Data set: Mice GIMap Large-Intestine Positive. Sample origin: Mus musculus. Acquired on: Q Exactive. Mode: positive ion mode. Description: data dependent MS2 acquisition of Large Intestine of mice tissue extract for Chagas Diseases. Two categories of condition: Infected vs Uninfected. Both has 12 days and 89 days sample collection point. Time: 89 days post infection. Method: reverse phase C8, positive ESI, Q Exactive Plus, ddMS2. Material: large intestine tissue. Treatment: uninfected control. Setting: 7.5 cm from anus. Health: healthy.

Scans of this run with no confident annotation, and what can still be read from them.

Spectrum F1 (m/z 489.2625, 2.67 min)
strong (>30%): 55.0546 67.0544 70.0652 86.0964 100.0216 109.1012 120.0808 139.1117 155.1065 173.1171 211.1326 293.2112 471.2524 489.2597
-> Candidate ion formulas, none certain: C23H41N2O7S+ (100% of fragment height). The first would be C23H40N2O7S as [M+H]+. If C23H41N2O7S+: main product ions: 471.2524 C23H39N2O6S+, 293.2112 C18H29O3+, 211.1326 C12H19O3+, 173.1171 C9H17O3+, 155.1065 C9H15O2+, 139.1117 C9H15O+, 120.0808 C8H10N+, 109.1012 C8H13+, 100.0216 C4H6NS+, 86.0964 C5H12N+, 70.0652 C4H8N+, 67.0544 C5H7+, 55.0546 C4H7+. Mass differences fit H2O to 471.2524.

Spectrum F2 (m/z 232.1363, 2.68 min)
strong (>30%): 58.9953 [C2H3S+] 69.0700 [C5H9+] 85.0284 [C4H5O2+] 128.1433 [C8H18N+] 215.1100 [C11H19O2S+] 232.1355 [precursor]
medium (5-30%): 55.0546 [C4H7+] 61.0109 [C2H5S+] 67.0544 [C5H7+] 70.0651 [C4H8N+] 72.0808 [C4H10N+] 87.0264 [C4H7S+] 109.1009 [C8H13+] 186.1313 [C10H20NS+]
-> Tentatively 2-heptyl-1,3-thiazolidine-4-carboxylic acid, CCCCCCCC1NC(C(=O)O)CS1 (C11H21NO2S, [M+H]+). Class: Carboxylic acids and derivatives.
Ranked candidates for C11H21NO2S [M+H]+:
- 0.64 2-heptyl-1,3-thiazolidine-4-carboxylic acid, CCCCCCCC1NC(C(=O)O)CS1
- 0.03 2-heptan-3-yl-1,3-thiazolidine-4-carboxylic acid, CCCCC(CC)C1NC(C(=O)O)CS1
- 0.33 not listed

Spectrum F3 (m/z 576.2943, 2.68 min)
strong (>30%): 70.0652 [C4H8N+] 76.0215 [C2H6NS+] 86.0964 [C5H12N+] 116.0164 [C4H6NOS+] 162.0218 [C5H8NO3S+] 179.0484 429.2412 [C21H37N2O5S+] 447.2521 [C21H39N2O6S+]
medium (5-30%): 58.9953 [C2H3S+] 84.0443 [C4H6NO+] 84.0808 [C5H10N+] 144.0113 [C5H6NO2S+] 251.2004 [C16H27O2+] 344.2251 [C18H34NO3S+]
-> Ion formula probably C26H46N3O9S+.

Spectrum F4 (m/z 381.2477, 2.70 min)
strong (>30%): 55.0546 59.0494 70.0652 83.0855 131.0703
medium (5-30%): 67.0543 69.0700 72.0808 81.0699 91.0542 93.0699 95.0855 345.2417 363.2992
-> Small ions: 131.0703 C6H11O3+, 95.0855 C7H11+, 93.0699 C7H9+, 91.0542 C7H7+, 83.0855 C6H11+, 81.0699 C6H9+, 72.0808 C4H10N+, 70.0652 C4H8N+, 69.0700 C5H9+, 67.0543 C5H7+, 59.0494 C3H7O+, 55.0546 C4H7+. Possible markers: 91.0542 (benzyl or tropylium), 70.0652 (proline immonium).

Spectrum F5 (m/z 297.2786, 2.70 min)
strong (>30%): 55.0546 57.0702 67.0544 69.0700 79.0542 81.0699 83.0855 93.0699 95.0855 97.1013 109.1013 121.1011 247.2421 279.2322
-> Small ions: 109.1013 C8H13+, 97.1013 C7H13+, 95.0855 C7H11+, 93.0699 C7H9+, 83.0855 C6H11+, 81.0699 C6H9+, 79.0542 C6H7+, 69.0700 C5H9+, 67.0544 C5H7+, 57.0702 C4H9+, 55.0546 C4H7+.

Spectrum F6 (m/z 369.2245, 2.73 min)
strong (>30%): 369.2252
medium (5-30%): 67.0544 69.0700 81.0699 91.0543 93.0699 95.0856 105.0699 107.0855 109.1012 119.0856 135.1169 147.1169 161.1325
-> Small ions: 161.1325 C12H17+, 147.1169 C11H15+, 135.1169 C10H15+, 119.0856 C9H11+, 109.1012 C8H13+, 107.0855 C8H11+, 105.0699 C8H9+, 95.0856 C7H11+, 93.0699 C7H9+, 91.0543 C7H7+, 81.0699 C6H9+, 69.0700 C5H9+, 67.0544 C5H7+. Possible markers: 91.0543 (benzyl or tropylium).

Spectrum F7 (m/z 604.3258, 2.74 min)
strong (>30%): 58.9952 [C2H3S+] 76.0215 [C2H6NS+] 116.0164 [C4H6NOS+] 162.0218 [C5H8NO3S+] 179.0484 457.2729 [C23H41N2O5S+]
medium (5-30%): 67.0543 [C5H7+] 81.0699 [C6H9+] 87.0263 [C4H7S+] 95.0855 [C7H11+] 144.0113 [C5H6NO2S+] 279.2318 [C18H31O2+] 372.2563 [C20H38NO3S+] 475.2833 [C23H43N2O6S+]
-> Likely formula C28H49N3O9S ([M+H]+, ion C28H50N3O9S+). Class: Carboxylic acids and derivatives.

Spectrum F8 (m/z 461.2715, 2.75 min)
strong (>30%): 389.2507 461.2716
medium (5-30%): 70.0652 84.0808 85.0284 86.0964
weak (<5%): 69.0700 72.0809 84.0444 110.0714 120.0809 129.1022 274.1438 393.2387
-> Small ions: 86.0964 C5H12N+, 85.0284 C4H5O2+, 84.0808 C5H10N+, 70.0652 C4H8N+.
